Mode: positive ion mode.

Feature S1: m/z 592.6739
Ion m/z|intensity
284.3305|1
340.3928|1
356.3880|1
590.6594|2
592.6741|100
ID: Best ion formula, uncertain: C41H86N+. Observed at 11.0 min.

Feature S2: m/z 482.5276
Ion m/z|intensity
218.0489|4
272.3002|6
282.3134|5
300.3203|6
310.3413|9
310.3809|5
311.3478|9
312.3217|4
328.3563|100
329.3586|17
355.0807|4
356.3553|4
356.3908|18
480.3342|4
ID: Tentative formulas, best first: C32H68NO+ (score 0.32, explains 33%). Observed at 10.4 min.

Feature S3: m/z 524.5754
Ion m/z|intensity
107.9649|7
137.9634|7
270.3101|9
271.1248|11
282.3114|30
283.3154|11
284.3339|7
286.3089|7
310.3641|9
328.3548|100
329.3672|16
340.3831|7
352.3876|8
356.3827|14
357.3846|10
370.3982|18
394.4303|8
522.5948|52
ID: Best ion formula, uncertain: C35H74NO+. This scan alone may not settle the call. Some main peaks are unassigned, so the spectrum may be mixed. Observed at 10.8 min.

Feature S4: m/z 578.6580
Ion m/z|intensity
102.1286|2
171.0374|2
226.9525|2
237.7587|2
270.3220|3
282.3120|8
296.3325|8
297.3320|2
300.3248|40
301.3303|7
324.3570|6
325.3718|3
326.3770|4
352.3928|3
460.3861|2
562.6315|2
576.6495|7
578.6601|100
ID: Best ion formula, uncertain: C40H84N+. Observed at 10.8 min.

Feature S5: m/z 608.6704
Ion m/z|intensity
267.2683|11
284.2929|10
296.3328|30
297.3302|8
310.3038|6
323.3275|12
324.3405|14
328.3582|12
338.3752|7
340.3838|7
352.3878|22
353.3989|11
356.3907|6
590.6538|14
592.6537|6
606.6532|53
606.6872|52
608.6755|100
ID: Best ion formula, uncertain: C41H86NO+. Observed at 12.1 min.

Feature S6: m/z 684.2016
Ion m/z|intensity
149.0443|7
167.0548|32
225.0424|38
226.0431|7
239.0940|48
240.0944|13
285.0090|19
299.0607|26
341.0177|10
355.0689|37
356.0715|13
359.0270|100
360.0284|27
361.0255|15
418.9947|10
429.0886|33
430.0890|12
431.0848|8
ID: Likely siloxane background ion. (p = 0.95). Observed at 10.6 min.

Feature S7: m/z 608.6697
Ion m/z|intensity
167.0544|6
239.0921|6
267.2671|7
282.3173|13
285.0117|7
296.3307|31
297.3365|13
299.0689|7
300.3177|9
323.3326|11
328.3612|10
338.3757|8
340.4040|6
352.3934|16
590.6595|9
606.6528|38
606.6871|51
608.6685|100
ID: Best ion formula, uncertain: C41H86NO+. Observed at 10.5 min.

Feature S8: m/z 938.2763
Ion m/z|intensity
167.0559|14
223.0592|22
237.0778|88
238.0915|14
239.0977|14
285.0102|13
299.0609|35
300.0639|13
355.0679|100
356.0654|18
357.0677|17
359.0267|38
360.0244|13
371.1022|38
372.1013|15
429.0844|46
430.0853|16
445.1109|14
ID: Likely siloxane background ion. (p = 0.95). Observed at 10.9 min.

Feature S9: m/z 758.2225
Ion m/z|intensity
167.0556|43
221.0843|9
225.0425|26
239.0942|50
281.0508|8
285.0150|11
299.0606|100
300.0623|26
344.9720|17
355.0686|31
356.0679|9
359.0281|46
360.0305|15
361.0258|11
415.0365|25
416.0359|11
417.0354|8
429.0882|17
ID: Likely siloxane background ion. (p = 0.95). Observed at 11.6 min.

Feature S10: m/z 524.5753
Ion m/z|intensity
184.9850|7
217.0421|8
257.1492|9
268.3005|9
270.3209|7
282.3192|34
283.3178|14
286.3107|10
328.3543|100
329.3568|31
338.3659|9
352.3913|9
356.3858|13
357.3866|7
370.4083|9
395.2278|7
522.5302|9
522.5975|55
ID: Best ion formula, uncertain: C35H74NO+. Observed at 11.5 min.

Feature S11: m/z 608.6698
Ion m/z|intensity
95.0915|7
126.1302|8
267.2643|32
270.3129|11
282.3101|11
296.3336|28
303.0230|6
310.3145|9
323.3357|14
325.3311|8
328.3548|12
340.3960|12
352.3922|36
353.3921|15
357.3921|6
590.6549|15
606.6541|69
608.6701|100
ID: Best ion formula, uncertain: C41H86NO+. Observed at 10.9 min.

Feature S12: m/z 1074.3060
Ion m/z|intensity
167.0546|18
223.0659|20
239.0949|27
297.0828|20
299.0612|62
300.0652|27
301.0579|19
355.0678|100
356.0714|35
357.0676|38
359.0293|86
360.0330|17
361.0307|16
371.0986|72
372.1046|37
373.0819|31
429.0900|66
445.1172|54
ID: Likely siloxane background ion. (p = 0.95). Observed at 11.0 min.

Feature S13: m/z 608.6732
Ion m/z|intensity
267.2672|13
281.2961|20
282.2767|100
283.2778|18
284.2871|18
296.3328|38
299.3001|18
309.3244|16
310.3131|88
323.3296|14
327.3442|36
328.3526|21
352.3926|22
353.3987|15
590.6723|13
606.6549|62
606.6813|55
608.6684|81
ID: Best ion formula, uncertain: C41H86NO+. This scan alone may not settle the call. Observed at 11.5 min.

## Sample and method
Instrument: maXis
Method: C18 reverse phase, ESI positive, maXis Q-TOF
Run type: blank
Dataset: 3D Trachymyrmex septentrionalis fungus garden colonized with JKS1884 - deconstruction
